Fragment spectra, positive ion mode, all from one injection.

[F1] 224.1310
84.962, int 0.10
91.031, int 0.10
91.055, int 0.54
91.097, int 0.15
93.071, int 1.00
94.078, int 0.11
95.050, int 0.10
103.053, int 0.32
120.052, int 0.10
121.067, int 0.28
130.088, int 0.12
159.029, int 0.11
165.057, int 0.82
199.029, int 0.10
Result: Tentative composition C12H18NO3+. Observed at 4.0 min.
Fragment ions: 130.088 C6H12NO2+ (C6H6O lost); 103.053 C8H7+; 95.050 C6H7O+; 93.071 C7H9+; 91.055 C7H7+

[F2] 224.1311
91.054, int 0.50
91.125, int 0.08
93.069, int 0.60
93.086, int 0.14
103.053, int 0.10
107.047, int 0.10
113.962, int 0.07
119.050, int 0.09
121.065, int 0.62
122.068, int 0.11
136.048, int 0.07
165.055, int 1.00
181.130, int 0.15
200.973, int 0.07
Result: The ion is C12H18NO3+. A better scan would help confirm this. Observed at 4.3 min.
Fragment ions: 165.055 C9H9O3+ (C3H9N lost); 121.065 C8H9O+; 119.050 C8H7O+; 103.053 C8H7+; 93.069 C7H9+; 91.054 C7H7+

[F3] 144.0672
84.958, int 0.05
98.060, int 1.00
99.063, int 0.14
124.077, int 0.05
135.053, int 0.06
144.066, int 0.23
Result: Likely formula C6H9NO3 ([M+H]+, ion C6H10NO3+). Observed at 4.3 min.
Fragment ions: 144.066 C6H10NO3+ precursor; 98.060 C5H8NO+ (CH2O2 lost)

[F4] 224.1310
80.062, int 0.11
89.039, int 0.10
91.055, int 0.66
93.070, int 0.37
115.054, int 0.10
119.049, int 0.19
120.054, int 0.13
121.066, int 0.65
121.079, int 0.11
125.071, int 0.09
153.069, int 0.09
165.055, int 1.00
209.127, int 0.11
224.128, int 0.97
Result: Tentative composition C12H18NO3+. Observed at 4.3 min.
Fragment ions: 224.128 C12H18NO3+ precursor; 165.055 C9H9O3+ (C3H9N lost); 153.069 C12H9+ (H9NO3 lost); 121.066 C8H9O+; 119.049 C8H7O+; 115.054 C9H7+; 93.070 C7H9+; 91.055 C7H7+; 89.039 C7H5+

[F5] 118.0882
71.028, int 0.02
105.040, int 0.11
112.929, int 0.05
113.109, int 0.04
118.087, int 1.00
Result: Tentative composition C5H12NO2+. Observed at 4.3 min.

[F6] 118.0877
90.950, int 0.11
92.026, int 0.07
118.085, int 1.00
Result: Tentative composition C5H12NO2+. A better scan would help confirm this. Observed at 4.4 min.

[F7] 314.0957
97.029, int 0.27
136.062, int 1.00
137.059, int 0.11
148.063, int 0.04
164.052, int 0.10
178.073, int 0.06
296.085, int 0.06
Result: Tentatively 5'-Deoxy-5'-(methylsulfinyl)adenosine, C[S+]([O-])CC1OC(n2cnc3c(N)ncnc32)C(O)C1O (C11H15N5O4S, [M+H]+). Class: 5'-deoxyribonucleosides. Observed at 4.4 min.
Fragment ions: 296.085 C11H14N5O3S+ (H2O lost); 178.073 C7H8N5O+; 164.052 C9H10NS+; 148.063 C6H6N5+; 137.059 C8H9O2+; 97.029 C5H5O2+
Structure candidates for C11H15N5O4S [M+H]+, most likely first: 5'-Deoxy-5'-(methylsulfinyl)adenosine, C[S+]([O-])CC1OC(n2cnc3c(N)ncnc32)C(O)C1O (68%); something else (32%)

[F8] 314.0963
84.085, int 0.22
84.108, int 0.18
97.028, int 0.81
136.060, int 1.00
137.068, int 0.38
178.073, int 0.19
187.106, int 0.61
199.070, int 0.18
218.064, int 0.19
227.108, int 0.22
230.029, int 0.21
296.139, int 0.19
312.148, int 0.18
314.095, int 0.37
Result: Tentatively 5'-Deoxy-5'-(methylsulfinyl)adenosine, C[S+]([O-])CC1OC(n2cnc3c(N)ncnc32)C(O)C1O (C11H15N5O4S, [M+H]+). A better scan would help confirm this. Observed at 4.5 min.
Fragment ions: 314.095 C11H16N5O4S+ precursor; 178.073 C7H8N5O+; 136.060 C4H10NO4+; 97.028 C5H5O2+
Structure candidates for C11H15N5O4S [M+H]+, most likely first: 5'-Deoxy-5'-(methylsulfinyl)adenosine, C[S+]([O-])CC1OC(n2cnc3c(N)ncnc32)C(O)C1O (60%); something else (40%)

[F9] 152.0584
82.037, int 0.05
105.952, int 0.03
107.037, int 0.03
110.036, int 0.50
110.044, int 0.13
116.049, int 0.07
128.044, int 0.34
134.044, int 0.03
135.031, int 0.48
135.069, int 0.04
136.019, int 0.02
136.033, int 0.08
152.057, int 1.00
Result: The ion is C5H6N5O+. Class: Imidazopyrimidines. A better scan would help confirm this. Observed at 4.6 min.
Fragment ions: 152.057 C5H6N5O+ precursor; 135.031 C5H3N4O+ (NH3 lost); 110.036 C4H4N3O+ (CH2N2 lost); 107.037 C4H3N4+ (CH3NO lost)

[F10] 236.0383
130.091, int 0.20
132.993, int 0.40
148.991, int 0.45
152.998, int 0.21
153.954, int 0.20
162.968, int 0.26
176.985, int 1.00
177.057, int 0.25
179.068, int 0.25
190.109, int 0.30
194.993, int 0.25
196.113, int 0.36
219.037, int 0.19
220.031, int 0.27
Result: No confident formula. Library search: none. Observed at 4.7 min.

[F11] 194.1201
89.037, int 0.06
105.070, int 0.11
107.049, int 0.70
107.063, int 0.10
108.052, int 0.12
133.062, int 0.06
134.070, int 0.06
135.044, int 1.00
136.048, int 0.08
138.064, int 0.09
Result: Tentative composition C11H16NO2+. A better scan would help confirm this. Observed at 4.8 min.
Fragment ions: 135.044 C8H7O2+ (C3H9N lost); 107.049 C7H7O+ (C4H9NO lost); 105.070 C8H9+ (C3H7NO2 lost); 89.037 C7H5+

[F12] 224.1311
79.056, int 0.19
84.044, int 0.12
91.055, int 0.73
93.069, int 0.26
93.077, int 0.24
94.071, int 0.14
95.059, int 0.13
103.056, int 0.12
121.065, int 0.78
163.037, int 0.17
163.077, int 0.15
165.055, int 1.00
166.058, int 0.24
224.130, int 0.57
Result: Tentative composition C12H18NO3+. Observed at 4.8 min.
Fragment ions: 224.130 C12H18NO3+ precursor; 165.055 C9H9O3+ (C3H9N lost); 163.077 C10H11O2+ (C2H7NO lost); 121.065 C8H9O+; 93.069 C7H9+; 91.055 C7H7+; 84.044 C4H6NO+

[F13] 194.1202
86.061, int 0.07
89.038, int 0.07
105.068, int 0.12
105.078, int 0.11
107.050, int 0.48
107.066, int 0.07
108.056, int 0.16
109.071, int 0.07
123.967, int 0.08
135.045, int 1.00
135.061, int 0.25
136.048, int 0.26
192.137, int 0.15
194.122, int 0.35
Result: Likely formula C11H15NO2 ([M+H]+, ion C11H16NO2+). Observed at 5.0 min.
Fragment ions: 135.045 C8H7O2+ (C3H9N lost); 107.050 C7H7O+ (C4H9NO lost); 105.068 C8H9+ (C3H7NO2 lost); 89.038 C7H5+; 86.061 C4H8NO+

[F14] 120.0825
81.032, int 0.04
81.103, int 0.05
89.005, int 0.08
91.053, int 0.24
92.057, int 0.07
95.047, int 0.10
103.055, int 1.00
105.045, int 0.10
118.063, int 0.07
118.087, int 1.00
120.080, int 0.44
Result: The ion is C8H10N+. A better scan would help confirm this. Observed at 5.0 min.
Fragment ions: 120.080 C8H10N+ precursor; 103.055 C8H7+ (NH3 lost); 91.053 C7H7+ (CH3N lost)

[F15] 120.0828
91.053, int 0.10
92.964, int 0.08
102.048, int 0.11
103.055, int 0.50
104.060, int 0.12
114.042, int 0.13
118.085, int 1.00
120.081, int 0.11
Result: The ion is C8H10N+. Some main peaks are unassigned, so the spectrum may be mixed. Observed at 5.1 min.

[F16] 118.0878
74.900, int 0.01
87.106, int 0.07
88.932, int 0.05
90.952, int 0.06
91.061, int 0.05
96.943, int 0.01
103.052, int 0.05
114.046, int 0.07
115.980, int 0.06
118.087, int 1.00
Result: Tentative composition C5H12NO2+. Observed at 5.1 min.

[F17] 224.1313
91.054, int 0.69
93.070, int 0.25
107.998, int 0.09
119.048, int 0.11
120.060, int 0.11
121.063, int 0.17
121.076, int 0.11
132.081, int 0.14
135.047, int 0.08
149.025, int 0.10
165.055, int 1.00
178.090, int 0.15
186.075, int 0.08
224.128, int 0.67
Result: Tentative composition C12H18NO3+. Observed at 5.2 min.
Fragment ions: 224.128 C12H18NO3+ precursor; 165.055 C9H9O3+ (C3H9N lost); 132.081 C9H10N+ (C3H8O3 lost); 121.063 C8H9O+; 119.048 C8H7O+; 93.070 C7H9+; 91.054 C7H7+

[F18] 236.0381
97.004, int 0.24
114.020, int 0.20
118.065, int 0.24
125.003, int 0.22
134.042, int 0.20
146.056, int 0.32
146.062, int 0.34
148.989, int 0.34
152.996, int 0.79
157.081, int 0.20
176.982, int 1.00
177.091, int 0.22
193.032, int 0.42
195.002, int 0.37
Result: Losses from the precursor: HNCO to 193.032. No confident formula. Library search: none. Observed at 5.3 min.

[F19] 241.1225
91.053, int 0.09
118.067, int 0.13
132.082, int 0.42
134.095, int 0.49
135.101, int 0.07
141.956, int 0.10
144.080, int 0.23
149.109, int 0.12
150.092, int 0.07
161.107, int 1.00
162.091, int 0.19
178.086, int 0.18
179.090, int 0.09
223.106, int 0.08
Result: No confident formula. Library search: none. Observed at 5.5 min.

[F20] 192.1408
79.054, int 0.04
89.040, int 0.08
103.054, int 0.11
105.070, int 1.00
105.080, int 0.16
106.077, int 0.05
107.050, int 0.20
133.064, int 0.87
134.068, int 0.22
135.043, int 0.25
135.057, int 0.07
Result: Tentative composition C12H18NO+. Observed at 5.5 min.
Fragment ions: 133.064 C9H9O+ (C3H9N lost); 107.050 C7H7O+ (C5H11N lost); 105.070 C8H9+ (C4H9NO lost); 103.054 C8H7+ (C4H11NO lost); 89.040 C7H5+; 79.054 C6H7+

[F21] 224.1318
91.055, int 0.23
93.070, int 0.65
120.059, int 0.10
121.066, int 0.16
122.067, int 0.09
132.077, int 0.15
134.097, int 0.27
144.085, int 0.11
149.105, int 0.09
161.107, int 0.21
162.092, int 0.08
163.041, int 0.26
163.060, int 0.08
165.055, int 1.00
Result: Tentative composition C12H18NO3+. Observed at 5.5 min.
Fragment ions: 165.055 C9H9O3+ (C3H9N lost); 162.092 C10H12NO+ (C2H6O2 lost); 134.097 C9H12N+ (C3H6O3 lost); 121.066 C8H9O+; 93.070 C7H9+; 91.055 C7H7+

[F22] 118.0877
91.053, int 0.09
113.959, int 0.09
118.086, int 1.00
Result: Tentative composition C5H12NO2+. A better scan would help confirm this. Observed at 5.5 min.

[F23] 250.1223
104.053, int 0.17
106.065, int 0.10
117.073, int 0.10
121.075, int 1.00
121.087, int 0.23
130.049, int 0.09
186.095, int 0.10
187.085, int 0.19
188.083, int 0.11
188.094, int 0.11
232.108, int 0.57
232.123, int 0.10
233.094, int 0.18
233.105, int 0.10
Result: Tentative composition C12H16N3O3+. Observed at 5.6 min.
Fragment ions: 233.094 C12H13N2O3+ (NH3 lost); 232.108 C12H14N3O2+ (H2O lost); 187.085 C11H11N2O+ (CH5NO2 lost); 130.049 C5H8NO3+; 121.075 C7H9N2+; 106.065 C7H8N+
Structure candidates for C12H17N3O4 [M+H-H2O]+, most likely first: Agaritine, NC(CCC(=O)NNc1ccc(CO)cc1)C(=O)O (30%); something else (70%)

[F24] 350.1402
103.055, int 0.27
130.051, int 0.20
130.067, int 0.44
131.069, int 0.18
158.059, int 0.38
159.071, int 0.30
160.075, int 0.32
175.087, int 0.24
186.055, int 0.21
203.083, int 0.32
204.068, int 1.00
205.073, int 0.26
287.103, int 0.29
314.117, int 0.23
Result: Likely formula C16H19N3O6 ([M+H]+, ion C16H20N3O6+). Observed at 6.0 min.
Fragment ions: 314.117 C16H16N3O4+ (2 H2O lost); 287.103 C15H15N2O4+ (CH5NO2 lost); 203.083 C11H11N2O2+; 186.055 C11H8NO2+; 175.087 C10H11N2O+; 160.075 C10H10NO+; 158.059 C10H8NO+; 130.067 C9H8N+; 130.051 C5H8NO3+; 103.055 C8H7+
Structure candidates for C16H19N3O6 [M+H]+, most likely first: NC(CCC(=O)NC(Cc1c[nH]c2ccc(O)cc12)C(=O)O)C(=O)O (15%); something else (85%)

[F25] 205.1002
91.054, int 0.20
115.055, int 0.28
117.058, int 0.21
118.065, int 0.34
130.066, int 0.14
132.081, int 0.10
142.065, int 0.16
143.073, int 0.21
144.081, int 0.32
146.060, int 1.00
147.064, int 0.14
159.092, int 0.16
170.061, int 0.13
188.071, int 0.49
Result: The ion is C11H13N2O2+. A better scan would help confirm this. Observed at 6.1 min.
Fragment ions: 188.071 C11H10NO2+ (NH3 lost); 170.061 C11H8NO+ (H2O + NH3 lost); 159.092 C10H11N2+ (CH2O2 lost); 146.060 C9H8NO+ (C2H5NO lost); 144.081 C10H10N+ (CH3NO2 lost); 142.065 C10H8N+ (CH5NO2 lost); 132.081 C9H10N+ (C2H3NO2 lost); 130.066 C9H8N+ (C2H5NO2 lost); 118.065 C8H8N+ (C3H5NO2 lost); 115.055 C9H7+ (C2H6N2O2 lost); 91.054 C7H7+

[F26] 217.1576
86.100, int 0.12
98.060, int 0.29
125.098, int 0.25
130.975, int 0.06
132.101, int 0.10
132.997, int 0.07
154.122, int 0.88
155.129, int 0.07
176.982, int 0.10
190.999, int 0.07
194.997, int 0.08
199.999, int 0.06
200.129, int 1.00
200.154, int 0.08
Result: Tentative composition C10H21N2O3+. Class: Carboxylic acids and derivatives. Observed at 6.3 min.
Fragment ions: 200.129 C10H18NO3+ (NH3 lost); 154.122 C9H16NO+ (CH5NO2 lost); 132.101 C6H14NO2+ (C4H7NO lost); 98.060 C5H8NO+

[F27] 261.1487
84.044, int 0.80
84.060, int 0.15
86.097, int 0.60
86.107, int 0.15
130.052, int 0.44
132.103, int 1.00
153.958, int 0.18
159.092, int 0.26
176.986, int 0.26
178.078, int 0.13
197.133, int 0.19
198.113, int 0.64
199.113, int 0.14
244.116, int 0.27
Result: [M+H]+ of C11H20N2O5; a weak lead is gamma-Glutamylleucine, CC(C)CC(NC(=O)CCC(N)C(=O)O)C(=O)O or something close to it. Class: Carboxylic acids and derivatives. Observed at 6.3 min.
Fragment ions: 244.116 C11H18NO5+ (NH3 lost); 198.113 C10H16NO3+ (CH5NO2 lost); 159.092 C10H11N2+; 132.103 C6H14NO2+; 86.097 C5H12N+; 84.044 C4H6NO+
Structure candidates for C11H20N2O5 [M+H]+, most likely first: gamma-Glutamylleucine, CC(C)CC(NC(=O)CCC(N)C(=O)O)C(=O)O (42%); gamma-Glu-Ile, CCC(C)C(NC(=O)CCC(N)C(=O)O)C(=O)O (26%); 2-[[(4S)-4-amino-4-carboxybutanoyl]amino]hexanoic acid, CCCCC(NC(=O)CCC(N)C(=O)O)C(=O)O (5%); Glu-Leu, CC(C)CC(NC(=O)C(N)CCC(=O)O)C(=O)O (3%); something else (24%)

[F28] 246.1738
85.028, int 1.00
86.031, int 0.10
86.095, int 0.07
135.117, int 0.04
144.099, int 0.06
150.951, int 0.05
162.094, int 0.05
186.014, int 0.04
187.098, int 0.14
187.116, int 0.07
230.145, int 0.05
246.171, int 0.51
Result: Tentative composition C12H24NO4+. Observed at 6.7 min.
Fragment ions: 246.171 C12H24NO4+ precursor; 187.098 C9H15O4+ (C3H9N lost); 135.117 C10H15+; 86.095 C5H12N+; 85.028 C4H5O2+

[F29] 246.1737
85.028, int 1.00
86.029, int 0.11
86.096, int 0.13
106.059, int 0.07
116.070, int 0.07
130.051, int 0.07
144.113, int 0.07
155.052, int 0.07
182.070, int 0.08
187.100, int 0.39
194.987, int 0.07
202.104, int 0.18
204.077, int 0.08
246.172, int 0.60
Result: Tentative composition C12H24NO4+. Observed at 6.8 min.
Fragment ions: 246.172 C12H24NO4+ precursor; 130.051 C5H8NO3+; 116.070 C5H10NO2+; 86.096 C5H12N+; 85.028 C4H5O2+
